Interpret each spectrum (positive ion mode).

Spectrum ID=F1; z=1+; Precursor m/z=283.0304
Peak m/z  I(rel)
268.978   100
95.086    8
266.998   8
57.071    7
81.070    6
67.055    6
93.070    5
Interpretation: Reads as inorganic or metal-containing ion. A better scan would help confirm this. (p = 0.78). Observed at 11.2 min.

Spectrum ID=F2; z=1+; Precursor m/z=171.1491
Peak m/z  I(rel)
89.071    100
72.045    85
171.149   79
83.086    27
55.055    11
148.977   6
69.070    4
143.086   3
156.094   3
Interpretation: C9H19N2O+; most likely C9H18N2O as [M+H]+. No structure assigned. (p = 0.90). Observed at 11.3 min.
Peak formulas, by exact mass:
- 55.055 C4H7+ (C5H12N2O lost)
- 72.045 C3H6NO+ (C6H13N lost)
- 83.086 C6H11+ (C3H8N2O lost)
- 89.071 C3H9N2O+ (C6H10 lost)
- 171.149 C9H19N2O+ precursor
Chance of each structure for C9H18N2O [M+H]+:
- 3-Cyclohexyl-1,1-dimethylurea, CN(C)C(=O)NC1CCCCC1 28%
- none of these 72%

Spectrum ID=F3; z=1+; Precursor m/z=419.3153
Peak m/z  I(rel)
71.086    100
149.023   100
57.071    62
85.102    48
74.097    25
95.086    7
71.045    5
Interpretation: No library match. No confident formula. By mass alone: 149.023 C8H5O3+, 95.086 C7H11+, 85.102 C6H13+, 74.097 C4H12N+. Observed at 11.2 min.

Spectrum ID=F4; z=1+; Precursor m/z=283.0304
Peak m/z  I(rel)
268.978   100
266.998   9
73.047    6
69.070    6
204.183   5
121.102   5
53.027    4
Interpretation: Reads as inorganic or metal-containing ion. (p = 0.80). Observed at 11.3 min.

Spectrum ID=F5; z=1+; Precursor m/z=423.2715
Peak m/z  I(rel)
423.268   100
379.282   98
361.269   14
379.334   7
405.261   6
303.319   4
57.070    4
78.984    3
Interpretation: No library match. No confident formula. Neutral losses: CO2 to 379.282. Observed at 11.2 min.

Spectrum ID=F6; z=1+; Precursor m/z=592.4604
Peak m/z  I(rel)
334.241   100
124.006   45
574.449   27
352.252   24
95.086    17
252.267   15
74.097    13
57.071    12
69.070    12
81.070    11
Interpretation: The ion is C32H66NO6S+. (p = 1.00). Observed at 11.4 min.
Peak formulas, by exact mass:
- 57.071 C4H9+
- 69.070 C5H9+
- 74.097 C4H12N+
- 81.070 C6H9+
- 95.086 C7H11+
- 124.006 C2H6NO3S+
- 352.252 C17H38NO4S+

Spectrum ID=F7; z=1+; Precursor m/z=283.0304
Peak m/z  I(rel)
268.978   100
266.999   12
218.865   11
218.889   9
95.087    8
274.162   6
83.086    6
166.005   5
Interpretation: Reads as inorganic or metal-containing ion. A better scan would help confirm this. (p = 0.78). Observed at 11.5 min.

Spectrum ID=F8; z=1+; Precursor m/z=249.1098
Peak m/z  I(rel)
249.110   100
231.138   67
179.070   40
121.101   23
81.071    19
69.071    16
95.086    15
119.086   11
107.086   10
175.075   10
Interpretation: C12H18NaO4+; most likely C12H18O4 as [M+Na]+. No structure assigned. A better scan would help confirm this. (p = 0.85). Observed at 11.2 min.
Peak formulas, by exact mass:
- 69.071 C5H9+ (C7H9NaO4 lost)
- 81.071 C6H9+ (C6H9NaO4 lost)
- 95.086 C7H11+ (C5H7NaO4 lost)
- 107.086 C8H11+ (C4H7NaO4 lost)
- 119.086 C9H11+ (C3H7NaO4 lost)
- 121.101 C9H13+ (C3H5NaO4 lost)
- 175.075 C11H11O2+ (CH7NaO2 lost)
- 179.070 C10H11O3+ (C2H7NaO lost)
- 249.110 C12H18NaO4+ precursor

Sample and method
Sample origin: Nostoc punctiforme PCC 73102
MS platform: Q Exactive HF
Material: culture supernatant (SPE)
Method: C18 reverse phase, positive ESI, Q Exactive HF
Extract: solid-phase extraction of supernatant
Study: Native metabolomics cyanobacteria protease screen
